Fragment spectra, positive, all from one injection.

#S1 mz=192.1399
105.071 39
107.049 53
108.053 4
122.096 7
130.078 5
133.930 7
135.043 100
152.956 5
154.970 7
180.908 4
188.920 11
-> By mass alone: 107.049 C7H7O+. No confident formula. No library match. tR 136 s.

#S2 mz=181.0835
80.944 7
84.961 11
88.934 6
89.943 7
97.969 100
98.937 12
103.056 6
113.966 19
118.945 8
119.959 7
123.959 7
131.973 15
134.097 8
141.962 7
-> Likely inorganic or metal-containing ion. A better scan would help confirm this. Confidence 0.72. tR 96 s.

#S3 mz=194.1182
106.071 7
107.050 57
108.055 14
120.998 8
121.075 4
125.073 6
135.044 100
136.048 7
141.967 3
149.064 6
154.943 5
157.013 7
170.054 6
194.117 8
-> Composition C11H16NO2+; not identified further. A better scan would help confirm this. Confidence 0.97. tR 237 s.
Assigned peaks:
  107.050 C7H7O+ loss of C4H9NO
  135.044 C8H7O2+ loss of C3H9N
  194.117 precursor

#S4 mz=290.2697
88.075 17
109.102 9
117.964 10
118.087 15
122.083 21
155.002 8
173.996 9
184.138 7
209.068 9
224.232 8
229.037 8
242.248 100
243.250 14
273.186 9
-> Composition C16H36NO3+; not identified further. A better scan would help confirm this. Confidence 0.92. tR 267 s.
Chance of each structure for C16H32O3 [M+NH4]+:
  16-hydroxypalmitic acid, O=C(O)CCCCCCCCCCCCCCCO (0.19)
  something else (0.81)
Assigned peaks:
  88.075 C4H10NO+
  109.102 C8H13+ loss of C8H23NO3
  118.087 C5H12NO2+ loss of C11H24O
  242.248 C15H32NO+ loss of CH4O2

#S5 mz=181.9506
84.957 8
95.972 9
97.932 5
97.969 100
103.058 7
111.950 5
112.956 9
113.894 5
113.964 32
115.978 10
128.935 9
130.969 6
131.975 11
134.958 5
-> Likely inorganic or metal-containing ion. Confidence 0.80. tR 118 s.

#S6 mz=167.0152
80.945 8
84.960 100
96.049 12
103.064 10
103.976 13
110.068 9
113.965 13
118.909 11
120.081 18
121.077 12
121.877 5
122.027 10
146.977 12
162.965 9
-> No confident formula. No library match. tR 102 s.

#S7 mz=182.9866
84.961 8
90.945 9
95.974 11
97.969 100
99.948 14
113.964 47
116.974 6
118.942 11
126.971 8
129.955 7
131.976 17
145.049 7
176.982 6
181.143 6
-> Likely inorganic or metal-containing ion. Confidence 0.80. tR 111 s.

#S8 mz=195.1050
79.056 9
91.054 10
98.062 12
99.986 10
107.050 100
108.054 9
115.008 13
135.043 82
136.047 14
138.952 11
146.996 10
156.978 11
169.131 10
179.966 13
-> No confident formula. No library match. tR 269 s.

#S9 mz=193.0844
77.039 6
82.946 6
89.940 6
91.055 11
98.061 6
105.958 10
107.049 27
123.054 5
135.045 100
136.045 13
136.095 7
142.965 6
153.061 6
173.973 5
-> Best ion formula, uncertain: C9H14NaO3+. A better scan would help confirm this. tR 157 s.

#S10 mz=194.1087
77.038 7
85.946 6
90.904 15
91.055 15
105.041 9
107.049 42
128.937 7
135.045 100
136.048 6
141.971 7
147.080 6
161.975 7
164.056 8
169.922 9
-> No confident formula. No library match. tR 163 s.

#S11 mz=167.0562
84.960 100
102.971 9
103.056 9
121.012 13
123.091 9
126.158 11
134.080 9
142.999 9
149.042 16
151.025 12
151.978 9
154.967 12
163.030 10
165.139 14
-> Best ion formula, uncertain: C5H11O6+. A better scan would help confirm this. Much of the strong signal is not assigned to this ion. tR 174 s.

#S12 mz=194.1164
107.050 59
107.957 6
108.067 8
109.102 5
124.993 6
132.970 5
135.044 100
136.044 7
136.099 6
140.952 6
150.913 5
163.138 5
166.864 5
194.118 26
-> Composition C11H16NO2+; not identified further. A better scan would help confirm this. Confidence 0.95. tR 202 s.
Assigned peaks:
  107.050 C7H7O+ loss of C4H9NO
  109.102 C8H13+ loss of C3H3NO2
  135.044 C8H7O2+ loss of C3H9N
  194.118 precursor

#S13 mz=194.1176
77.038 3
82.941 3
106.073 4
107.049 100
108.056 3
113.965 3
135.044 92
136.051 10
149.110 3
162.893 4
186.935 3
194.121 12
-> Composition C11H16NO2+; not identified further. A better scan would help confirm this. Confidence 0.98. tR 131 s.
Assigned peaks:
  107.049 C7H7O+ loss of C4H9NO
  135.044 C8H7O2+ loss of C3H9N

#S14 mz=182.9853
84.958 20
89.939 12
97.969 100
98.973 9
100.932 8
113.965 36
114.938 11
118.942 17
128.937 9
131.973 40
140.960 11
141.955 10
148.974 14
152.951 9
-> Likely inorganic or metal-containing ion. Confidence 0.65. tR 65 s.

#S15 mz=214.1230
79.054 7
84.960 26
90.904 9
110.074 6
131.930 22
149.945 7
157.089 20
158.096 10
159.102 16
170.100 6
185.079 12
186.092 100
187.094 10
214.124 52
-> Precursor loses C2H4 to 186.092. Candidate ion formulas, none certain: C14H16NO+ (score 0.80, explains 34%). The first would be C14H15NO as [M+H]+. Under C14H16NO+: fragment formulas: 186.092 C12H12NO+, 158.096 C11H12N+, 79.054 C6H7+. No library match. tR 173 s.

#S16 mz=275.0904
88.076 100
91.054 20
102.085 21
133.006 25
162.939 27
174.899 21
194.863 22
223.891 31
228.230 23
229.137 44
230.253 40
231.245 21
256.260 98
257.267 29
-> By mass alone: 91.054 C7H7+, 88.076 C4H10NO+. Often a marker: 91.054 (benzyl or tropylium); isomers are possible. No confident formula. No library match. tR 265 s.

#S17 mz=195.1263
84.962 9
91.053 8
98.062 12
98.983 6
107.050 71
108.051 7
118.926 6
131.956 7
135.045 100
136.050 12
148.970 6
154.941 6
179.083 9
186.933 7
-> No confident formula. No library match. tR 129 s.

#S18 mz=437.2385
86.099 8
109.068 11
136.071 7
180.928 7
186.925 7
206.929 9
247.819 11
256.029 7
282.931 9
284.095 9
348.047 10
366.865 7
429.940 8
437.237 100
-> Best ion formula, uncertain: C19H34N4NaO6+. This ion alone may not settle the call. tR 151 s.

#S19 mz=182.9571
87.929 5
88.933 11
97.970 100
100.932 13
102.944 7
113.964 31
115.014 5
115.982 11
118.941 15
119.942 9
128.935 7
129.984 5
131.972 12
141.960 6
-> Likely inorganic or metal-containing ion. Confidence 0.65. tR 81 s.

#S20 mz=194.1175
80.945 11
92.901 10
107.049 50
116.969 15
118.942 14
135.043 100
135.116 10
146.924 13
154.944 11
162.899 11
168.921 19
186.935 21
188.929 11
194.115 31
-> Best ion formula, uncertain: C11H16NO2+. tR 57 s.

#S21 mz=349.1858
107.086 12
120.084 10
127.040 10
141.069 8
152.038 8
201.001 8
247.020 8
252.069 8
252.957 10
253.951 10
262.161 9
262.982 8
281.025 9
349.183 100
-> Best ion formula, uncertain: C18H23F2N4O+. A better scan would help confirm this. tR 144 s.

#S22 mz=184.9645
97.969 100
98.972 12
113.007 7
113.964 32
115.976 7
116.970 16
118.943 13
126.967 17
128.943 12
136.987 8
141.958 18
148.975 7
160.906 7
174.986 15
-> Likely inorganic or metal-containing ion. Confidence 0.65. tR 118 s.

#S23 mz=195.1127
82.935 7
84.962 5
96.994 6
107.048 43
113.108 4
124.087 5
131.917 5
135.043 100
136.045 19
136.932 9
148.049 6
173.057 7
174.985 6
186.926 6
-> Composition C10H15N2O2+; not identified further. A better scan would help confirm this. Confidence 0.97. tR 206 s.
Chance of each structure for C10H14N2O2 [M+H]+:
  2-aminoethyl 4-(aminomethyl)benzoate, NCCOC(=O)c1ccc(CN)cc1 (0.05)
  N-(2-aminoethyl)-2-(4-hydroxyphenyl)acetamide, NCCNC(=O)Cc1ccc(O)cc1 (0.03)
  4-[(2-aminoethylamino)methyl]benzoic acid, NCCNCc1ccc(C(=O)O)cc1 (0.03)
  something else (0.89)
Assigned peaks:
  113.108 C6H13N2+ loss of C4H2O2
  135.043 C8H7O2+ loss of C2H8N2

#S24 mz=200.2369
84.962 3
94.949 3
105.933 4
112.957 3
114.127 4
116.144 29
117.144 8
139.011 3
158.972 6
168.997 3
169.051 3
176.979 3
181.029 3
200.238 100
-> Best ion formula, uncertain: C13H30N+. Confidence 0.77. tR 228 s.
Assigned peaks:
  114.127 C7H16N+ loss of C6H14
  116.144 C7H18N+ loss of C6H12
  200.238 precursor

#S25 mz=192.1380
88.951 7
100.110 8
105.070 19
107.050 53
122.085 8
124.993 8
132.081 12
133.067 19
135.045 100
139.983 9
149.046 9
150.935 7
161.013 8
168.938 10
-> Composition C12H18NO+; not identified further. A better scan would help confirm this. Much of the strong signal is not assigned to this ion. tR 137 s.

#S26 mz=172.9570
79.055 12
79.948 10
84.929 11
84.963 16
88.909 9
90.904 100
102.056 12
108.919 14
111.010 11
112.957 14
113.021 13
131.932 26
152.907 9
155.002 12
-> Likely inorganic or metal-containing ion. Confidence 0.65. tR 120 s.

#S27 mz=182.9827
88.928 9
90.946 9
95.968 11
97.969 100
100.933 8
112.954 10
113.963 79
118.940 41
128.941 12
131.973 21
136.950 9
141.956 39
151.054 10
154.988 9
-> Likely inorganic or metal-containing ion. Confidence 0.80. tR 92 s.

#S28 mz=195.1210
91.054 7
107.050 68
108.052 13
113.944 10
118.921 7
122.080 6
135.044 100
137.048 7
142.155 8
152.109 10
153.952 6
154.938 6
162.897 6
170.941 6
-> Composition C11H16NO2+; not identified further. The selected precursor is its M+1 isotope peak. Confidence 0.97. tR 176 s.

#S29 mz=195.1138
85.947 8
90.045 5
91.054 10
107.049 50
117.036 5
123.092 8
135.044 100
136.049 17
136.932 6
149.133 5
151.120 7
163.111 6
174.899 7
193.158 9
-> Composition C10H15N2O2+; not identified further. A better scan would help confirm this. Confidence 0.97. tR 258 s.
Chance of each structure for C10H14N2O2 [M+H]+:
  2-aminoethyl 4-(aminomethyl)benzoate, NCCOC(=O)c1ccc(CN)cc1 (0.05)
  N-(2-aminoethyl)-2-(4-hydroxyphenyl)acetamide, NCCNC(=O)Cc1ccc(O)cc1 (0.03)
  4-[(2-aminoethylamino)methyl]benzoic acid, NCCNCc1ccc(C(=O)O)cc1 (0.03)
  something else (0.89)
Assigned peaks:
  91.054 C7H7+ loss of C3H8N2O2
  107.049 C7H7O+ loss of C3H8N2O
  123.092 C7H11N2+ loss of C3H4O2
  135.044 C8H7O2+ loss of C2H8N2

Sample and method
MS platform: maXis
Study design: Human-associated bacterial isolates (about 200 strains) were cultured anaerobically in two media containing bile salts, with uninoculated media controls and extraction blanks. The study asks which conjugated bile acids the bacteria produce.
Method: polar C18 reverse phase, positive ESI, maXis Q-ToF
Run type: blank
Title: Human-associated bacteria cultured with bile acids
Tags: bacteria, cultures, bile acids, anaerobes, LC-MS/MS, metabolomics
